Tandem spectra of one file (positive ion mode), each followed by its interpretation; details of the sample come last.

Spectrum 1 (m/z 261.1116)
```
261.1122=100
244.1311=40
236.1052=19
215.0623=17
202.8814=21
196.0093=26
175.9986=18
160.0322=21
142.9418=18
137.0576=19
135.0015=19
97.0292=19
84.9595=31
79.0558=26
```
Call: Best ion formula, uncertain: C13H18NaO4+. This ion alone may not settle the call. Some main peaks are unassigned, so the spectrum may be mixed. Retention 132 s.

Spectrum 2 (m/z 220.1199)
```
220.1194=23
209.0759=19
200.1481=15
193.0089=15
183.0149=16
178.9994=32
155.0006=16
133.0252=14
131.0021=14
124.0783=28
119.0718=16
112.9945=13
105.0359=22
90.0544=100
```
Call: Composition C9H18NO5+; not identified further. This scan alone may not settle the call. Some main peaks are unassigned, so the spectrum may be mixed. Retention 129 s.

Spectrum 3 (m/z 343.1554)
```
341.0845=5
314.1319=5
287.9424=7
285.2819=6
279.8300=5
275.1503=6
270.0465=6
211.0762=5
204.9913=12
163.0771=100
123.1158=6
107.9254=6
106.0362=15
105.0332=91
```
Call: Likely Di(propylene glycol) dibenzoate, CC(COCC(C)OC(=O)c1ccccc1)OC(=O)c1ccccc1 or a close isomer (C20H22O5, [M+H]+). (p = 0.86). Retention 133 s.
Peak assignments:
  105.0332 C7H5O+
  163.0771 C10H11O2+
  211.0762 C14H11O2+
Ranked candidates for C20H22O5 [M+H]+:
  0.29 Di(propylene glycol) dibenzoate, CC(COCC(C)OC(=O)c1ccccc1)OC(=O)c1ccccc1
  0.15 2-(2-benzoyloxypropoxy)propyl benzoate, CC(COC(=O)c1ccccc1)OCC(C)OC(=O)c1ccccc1
  0.11 3-(3-benzoyloxypropoxy)propyl benzoate, O=C(OCCCOCCCOC(=O)c1ccccc1)c1ccccc1
  0.06 2-(1-benzoyloxypropan-2-yloxy)propyl benzoate, CC(COC(=O)c1ccccc1)OC(C)COC(=O)c1ccccc1
  0.39 other

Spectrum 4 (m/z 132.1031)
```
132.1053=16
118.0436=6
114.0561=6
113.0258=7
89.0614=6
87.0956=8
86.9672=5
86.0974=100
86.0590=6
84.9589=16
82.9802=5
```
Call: C6H14NO2+; most likely C6H13NO2 as [M+H]+. No structure assigned. Likely class: Carboxylic acids and derivatives. This scan alone may not settle the call. (p = 0.88). Retention 132 s.
Peak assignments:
  86.0974 C5H12N+
Ranked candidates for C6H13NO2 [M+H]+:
  0.27 Isoleucine, CCC(C)C(N)C(=O)O
  0.04 Leucine, CC(C)CC(N)C(=O)O
  0.69 other

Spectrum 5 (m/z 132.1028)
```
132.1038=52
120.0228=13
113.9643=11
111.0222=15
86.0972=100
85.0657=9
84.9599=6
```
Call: Tentatively Leucine, CC(C)CC(N)C(=O)O or a related isomer (C6H13NO2, [M+H]+). (p = 0.59). Retention 128 s.
Peak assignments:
  85.0657 C5H9O+
  86.0972 C5H12N+
  132.1038 C6H14NO2+ precursor
Ranked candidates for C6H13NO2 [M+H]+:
  0.59 Leucine, CC(C)CC(N)C(=O)O
  0.07 Isoleucine, CCC(C)C(N)C(=O)O
  0.34 other

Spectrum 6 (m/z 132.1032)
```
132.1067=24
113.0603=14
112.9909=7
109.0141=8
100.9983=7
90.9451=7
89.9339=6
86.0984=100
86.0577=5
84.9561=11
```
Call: Composition C6H14NO2+; not identified further. This scan alone may not settle the call. Retention 130 s.

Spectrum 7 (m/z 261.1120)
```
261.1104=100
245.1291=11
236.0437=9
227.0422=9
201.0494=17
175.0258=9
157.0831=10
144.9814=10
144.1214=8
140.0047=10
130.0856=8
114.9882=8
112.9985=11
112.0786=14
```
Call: Best ion formula, uncertain: C13H18NaO4+. This ion alone may not settle the call. Retention 131 s.

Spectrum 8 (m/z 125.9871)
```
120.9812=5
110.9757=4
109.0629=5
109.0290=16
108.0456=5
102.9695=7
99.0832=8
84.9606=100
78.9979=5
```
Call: Likely calcium adduct ion: CaC3H4NO2+. (p = 0.65). Retention 132 s.

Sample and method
Source: Homo sapiens
Instrument: maXis
Material: stool
Clinical group: vaginal birth
Extract: 90% EtOH
Treatment: antibiotic use within <6 months
Dataset: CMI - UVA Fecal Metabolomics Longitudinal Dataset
